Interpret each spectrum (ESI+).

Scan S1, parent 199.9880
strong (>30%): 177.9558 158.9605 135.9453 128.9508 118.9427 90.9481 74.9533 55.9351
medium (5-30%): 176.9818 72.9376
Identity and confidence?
Likely inorganic or metal-containing ion. This scan alone may not settle the call. It comes off at 120 s.

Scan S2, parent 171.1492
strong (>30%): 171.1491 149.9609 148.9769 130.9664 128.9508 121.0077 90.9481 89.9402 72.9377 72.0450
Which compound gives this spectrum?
Best ion formula, uncertain: C9H19N2O+. This scan alone may not settle the call. Much of the strong signal is not assigned to this ion. It comes off at 120 s.

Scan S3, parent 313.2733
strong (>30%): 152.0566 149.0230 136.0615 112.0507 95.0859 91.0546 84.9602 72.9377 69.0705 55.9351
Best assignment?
Ion C19H37O3+, likely [M+H]+ of C19H36O3; structure open. It comes off at 121 s.

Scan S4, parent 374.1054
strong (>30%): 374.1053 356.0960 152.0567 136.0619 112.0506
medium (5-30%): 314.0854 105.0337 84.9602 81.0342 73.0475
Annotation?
Best ion formula, uncertain: C13H21NNaO10+. This scan alone may not settle the call. It comes off at 121 s.

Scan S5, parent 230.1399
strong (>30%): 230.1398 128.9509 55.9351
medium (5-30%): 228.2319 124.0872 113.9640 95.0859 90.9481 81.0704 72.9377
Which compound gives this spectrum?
Best ion formula, uncertain: C12H16N5+. The call may need more than this one scan. It comes off at 121 s.

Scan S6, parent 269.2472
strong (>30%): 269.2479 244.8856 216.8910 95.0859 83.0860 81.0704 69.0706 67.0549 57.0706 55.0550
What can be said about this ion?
Composition C17H33O2+; not identified further. It comes off at 122 s.
Peaks:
55.0550 = C4H7+
57.0706 = C4H9+
67.0549 = C5H7+
69.0706 = C5H9+
81.0704 = C6H9+
83.0860 = C6H11+
95.0859 = C7H11+
269.2479 = C17H33O2+ (precursor)

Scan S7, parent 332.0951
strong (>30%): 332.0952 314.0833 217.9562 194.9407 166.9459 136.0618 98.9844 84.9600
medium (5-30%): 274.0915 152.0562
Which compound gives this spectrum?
Best ion formula, uncertain: C11H19NNaO9+. This scan alone may not settle the call. It comes off at 122 s.

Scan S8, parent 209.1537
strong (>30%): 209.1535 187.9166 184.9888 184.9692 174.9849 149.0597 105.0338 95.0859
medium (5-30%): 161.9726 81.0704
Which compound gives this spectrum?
Best ion formula, uncertain: C13H21O2+. The call may need more than this one scan. It comes off at 123 s.

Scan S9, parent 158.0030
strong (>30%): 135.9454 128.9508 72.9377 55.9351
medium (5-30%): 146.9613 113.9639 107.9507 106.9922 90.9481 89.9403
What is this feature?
Likely inorganic or metal-containing ion. It comes off at 123 s.

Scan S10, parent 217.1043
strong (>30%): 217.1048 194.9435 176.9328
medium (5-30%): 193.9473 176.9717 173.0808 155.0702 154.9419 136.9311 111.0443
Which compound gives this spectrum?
Best ion formula, uncertain: C8H18NaO5+. The call may need more than this one scan. Much of the strong signal is not assigned to this ion. It comes off at 123 s.

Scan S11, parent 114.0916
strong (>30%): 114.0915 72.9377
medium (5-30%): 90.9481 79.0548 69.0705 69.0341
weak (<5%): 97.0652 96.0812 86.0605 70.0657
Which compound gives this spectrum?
Ion C6H12NO+, likely [M+H]+ of C6H11NO; structure open. It comes off at 124 s.

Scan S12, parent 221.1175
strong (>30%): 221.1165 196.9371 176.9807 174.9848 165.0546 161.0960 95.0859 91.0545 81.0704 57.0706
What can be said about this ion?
Ion C13H17O3+, likely [M+H]+ of C13H16O3; structure open. It comes off at 124 s.
Peaks:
57.0706 = C4H9+
81.0704 = C6H9+
91.0545 = C7H7+
95.0859 = C7H11+
161.0960 = C11H13O+
165.0546 = C9H9O3+
221.1165 = C13H17O3+ (precursor)

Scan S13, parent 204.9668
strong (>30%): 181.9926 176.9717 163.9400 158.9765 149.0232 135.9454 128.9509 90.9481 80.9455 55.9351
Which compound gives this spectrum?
Mass differences fit CO to 176.9717. It comes off at 125 s.

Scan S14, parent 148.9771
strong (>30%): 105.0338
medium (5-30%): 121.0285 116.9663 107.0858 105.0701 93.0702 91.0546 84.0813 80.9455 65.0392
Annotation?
No annotation. It comes off at 125 s.

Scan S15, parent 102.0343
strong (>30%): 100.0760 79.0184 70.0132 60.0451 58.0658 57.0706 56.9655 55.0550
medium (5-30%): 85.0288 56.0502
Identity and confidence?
No annotation. It comes off at 126 s.

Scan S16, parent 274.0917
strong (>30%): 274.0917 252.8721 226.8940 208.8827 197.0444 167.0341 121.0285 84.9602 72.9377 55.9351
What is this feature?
[M+H-H2O]+ of C11H17NO8; a weak lead is 5-N-Acetyl-2-deoxy-2,3-didehydro-neuraminic acid, CC(=O)NC1C(O)C=C(C(=O)O)OC1C(O)C(O)CO or something close to it. It comes off at 127 s.
Peaks:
121.0285 = C7H5O2+
167.0341 = C8H7O4+
197.0444 = C9H9O5+
274.0917 = C11H16NO7+ (precursor)
Candidates, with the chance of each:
5-N-Acetyl-2-deoxy-2,3-didehydro-neuraminic acid, CC(=O)NC1C(O)C=C(C(=O)O)OC1C(O)C(O)CO as [M+H-H2O]+, p=29%
CC1=NC2C(C=C(C(=O)O)OC2C(O)C(O)CO)O1 as [M+H]+, p=5%
CC(=O)NC1C2CC(O)(OC1C(O)C(O)CO)C(=O)O2 as [M+H-H2O]+, p=5%
other, p=61%

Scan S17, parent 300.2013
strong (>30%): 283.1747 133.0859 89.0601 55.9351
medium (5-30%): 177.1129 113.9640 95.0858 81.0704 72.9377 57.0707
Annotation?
Best ion formula, uncertain: C12H30NO7+. It comes off at 127 s.
Peaks:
57.0707 = C4H9+
81.0704 = C6H9+
89.0601 = C4H9O2+
95.0858 = C7H11+
133.0859 = C6H13O3+
283.1747 = C12H27O7+
Candidates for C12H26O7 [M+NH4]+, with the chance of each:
Hexaethylene glycol, OCCOCCOCCOCCOCCOCCO, p=35%
COC(COCCOCCOCC(OC)OC)OC, p=3%
other, p=62%

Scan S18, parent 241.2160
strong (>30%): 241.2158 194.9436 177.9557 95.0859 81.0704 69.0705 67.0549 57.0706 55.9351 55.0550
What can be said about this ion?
A weak lead: FA 15:1, C15H28O2, [M+H]+. It comes off at 128 s.
Peaks:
55.0550 = C4H7+
57.0706 = C4H9+
67.0549 = C5H7+
69.0705 = C5H9+
81.0704 = C6H9+
95.0859 = C7H11+
241.2158 = C15H29O2+ (precursor)

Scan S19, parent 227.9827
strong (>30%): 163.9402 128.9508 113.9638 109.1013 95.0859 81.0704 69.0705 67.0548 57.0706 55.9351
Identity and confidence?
Probably not a sample metabolite as such: iron adduct ion, FeC6H8N2O4+. This scan alone may not settle the call. It comes off at 129 s.

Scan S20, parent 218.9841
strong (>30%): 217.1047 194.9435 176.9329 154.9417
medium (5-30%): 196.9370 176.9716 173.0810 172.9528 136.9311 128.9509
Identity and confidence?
Likely inorganic or metal-containing ion. This scan alone may not settle the call. It comes off at 129 s.

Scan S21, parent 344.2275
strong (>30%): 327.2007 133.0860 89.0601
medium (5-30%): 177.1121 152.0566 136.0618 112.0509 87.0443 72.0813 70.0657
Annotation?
[M+NH4]+ of C14H30O8; best candidate, uncertain: heptaethylene glycol, OCCOCCOCCOCCOCCOCCOCCO. Class: Organooxygen compounds. It comes off at 130 s.
Peaks:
87.0443 = C4H7O2+
89.0601 = C4H9O2+
133.0860 = C6H13O3+
177.1121 = C8H17O4+
327.2007 = C14H31O8+
Candidates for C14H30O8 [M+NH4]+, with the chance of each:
heptaethylene glycol, OCCOCCOCCOCCOCCOCCOCCO, p=69%
other, p=31%

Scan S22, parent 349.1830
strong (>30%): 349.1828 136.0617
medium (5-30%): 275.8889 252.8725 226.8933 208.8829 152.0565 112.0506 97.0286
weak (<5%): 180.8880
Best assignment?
Best ion formula, uncertain: C14H30NaO8+. Another ion of the same compound would help confirm this. It comes off at 130 s.

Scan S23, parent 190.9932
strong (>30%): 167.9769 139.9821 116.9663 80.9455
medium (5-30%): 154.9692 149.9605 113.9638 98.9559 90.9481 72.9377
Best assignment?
Likely inorganic or metal-containing ion. It comes off at 130 s.

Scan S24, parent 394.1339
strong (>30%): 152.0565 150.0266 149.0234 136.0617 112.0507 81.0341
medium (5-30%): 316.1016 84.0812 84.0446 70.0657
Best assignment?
Ion C15H24NO11+, likely [M+H]+ of C15H23NO11; structure open. This scan alone may not settle the call. It comes off at 131 s.
Peaks:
70.0657 = C4H8N+
81.0341 = C5H5O+
84.0446 = C4H6NO+
84.0812 = C5H10N+
149.0234 = C8H5O3+
152.0565 = C4H10NO5+

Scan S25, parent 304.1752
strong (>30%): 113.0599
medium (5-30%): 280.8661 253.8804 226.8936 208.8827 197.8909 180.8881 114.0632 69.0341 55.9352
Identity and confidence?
Likely C=C(C)C(=O)OCCOCCOCCOC(=O)C(=C)C (C14H22O6, [M+NH4]+). It comes off at 133 s.
Peaks:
69.0341 = C4H5O+ (piece *C(=O)C(=C)C)
113.0599 = C6H9O2+ (piece *CCOC(=O)C(=C)C)
Candidates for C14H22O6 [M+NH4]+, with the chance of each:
C=C(C)C(=O)OCCOCCOCCOC(=O)C(=C)C, p=72%
other, p=28%

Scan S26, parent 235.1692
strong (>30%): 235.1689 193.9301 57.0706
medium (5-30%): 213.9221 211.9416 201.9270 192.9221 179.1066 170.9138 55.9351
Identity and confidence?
Best ion formula, uncertain: C15H23O2+. It comes off at 133 s.

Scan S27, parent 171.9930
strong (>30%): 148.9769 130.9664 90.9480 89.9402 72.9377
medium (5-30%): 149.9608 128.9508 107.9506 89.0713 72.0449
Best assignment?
Likely inorganic or metal-containing ion. This scan alone may not settle the call. It comes off at 134 s.

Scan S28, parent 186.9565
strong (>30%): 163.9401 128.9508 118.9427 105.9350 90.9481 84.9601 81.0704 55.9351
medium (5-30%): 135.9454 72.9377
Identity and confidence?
Likely inorganic or metal-containing ion. It comes off at 134 s.

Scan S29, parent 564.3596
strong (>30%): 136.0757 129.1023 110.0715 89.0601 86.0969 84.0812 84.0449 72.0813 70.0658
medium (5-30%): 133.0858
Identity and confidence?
Composition C24H54NO13+; not identified further. This scan alone may not settle the call. It comes off at 136 s.
Peaks:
89.0601 = C4H9O2+
133.0858 = C6H13O3+

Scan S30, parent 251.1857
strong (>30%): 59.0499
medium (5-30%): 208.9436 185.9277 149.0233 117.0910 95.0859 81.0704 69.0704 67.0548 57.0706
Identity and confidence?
Ion C12H27O5+, likely [M+H]+ of C12H26O5; structure open. Class: Organooxygen compounds. This scan alone may not settle the call. It comes off at 139 s.
Peaks:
57.0706 = C4H9+
59.0499 = C3H7O+
67.0548 = C5H7+
69.0704 = C5H9+
81.0704 = C6H9+
95.0859 = C7H11+
117.0910 = C6H13O2+
Candidates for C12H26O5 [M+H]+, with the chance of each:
Tetrapropylene glycol, CC(O)COC(C)COC(C)COC(C)CO, p=43%
CC(O)COCC(C)OC(C)COCC(C)O, p=6%
1-[2-[2-(2-hydroxypropoxy)propoxy]propoxy]propan-2-ol, CC(O)COCC(C)OCC(C)OCC(C)O, p=5%
3-[3-[3-(3-hydroxypropoxy)propoxy]propoxy]propan-1-ol, OCCCOCCCOCCCOCCCO, p=3%
other, p=43%

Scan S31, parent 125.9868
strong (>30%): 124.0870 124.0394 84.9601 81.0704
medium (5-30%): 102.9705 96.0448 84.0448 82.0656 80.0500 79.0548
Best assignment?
Unknown. It comes off at 140 s.

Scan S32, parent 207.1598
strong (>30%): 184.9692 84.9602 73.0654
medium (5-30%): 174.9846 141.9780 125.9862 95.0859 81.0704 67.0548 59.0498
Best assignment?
Ion C10H23O4+, likely [M+H]+ of C10H22O4; structure open. It comes off at 140 s.
Peaks:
59.0498 = C3H7O+
67.0548 = C5H7+
73.0654 = C4H9O+
81.0704 = C6H9+
95.0859 = C7H11+

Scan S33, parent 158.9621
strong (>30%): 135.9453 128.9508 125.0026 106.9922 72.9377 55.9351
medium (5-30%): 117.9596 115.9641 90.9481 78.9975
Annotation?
Likely inorganic or metal-containing ion. It comes off at 141 s.

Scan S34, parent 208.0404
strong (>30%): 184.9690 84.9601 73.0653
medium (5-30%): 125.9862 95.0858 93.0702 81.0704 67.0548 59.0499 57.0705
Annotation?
Fragments with one fitting formula: 73.0653 C4H9O+, 59.0499 C3H7O+, 57.0705 C4H9+. It comes off at 142 s.

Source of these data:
Acquired on: Q Exactive
Sample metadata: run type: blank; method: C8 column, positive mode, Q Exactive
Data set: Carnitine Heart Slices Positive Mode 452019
